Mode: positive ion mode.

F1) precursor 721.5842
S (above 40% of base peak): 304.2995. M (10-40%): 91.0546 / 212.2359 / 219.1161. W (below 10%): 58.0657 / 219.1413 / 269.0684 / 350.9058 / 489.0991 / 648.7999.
Low-mass fragments fit 91.0546 C7H7+, 58.0657 C3H8N+. No confident formula. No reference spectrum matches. tR 4.6 min.

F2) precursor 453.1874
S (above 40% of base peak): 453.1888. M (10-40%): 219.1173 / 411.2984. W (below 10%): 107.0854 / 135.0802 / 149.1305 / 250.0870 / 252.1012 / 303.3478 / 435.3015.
Ion formula probably C24H30NaO7+. Another ion of the same compound would help confirm this. tR 4.7 min.

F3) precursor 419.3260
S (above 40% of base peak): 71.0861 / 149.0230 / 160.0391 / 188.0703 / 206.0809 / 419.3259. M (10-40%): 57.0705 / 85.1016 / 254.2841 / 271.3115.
Low-mass fragments fit 149.0230 C8H5O3+, 85.1016 C6H13+, 71.0861 C5H11+. No confident formula. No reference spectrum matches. tR 4.8 min.

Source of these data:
Sample origin: Streptomyces sp.
MS platform: Q Exactive HF
Method: high mass range acquisition
Data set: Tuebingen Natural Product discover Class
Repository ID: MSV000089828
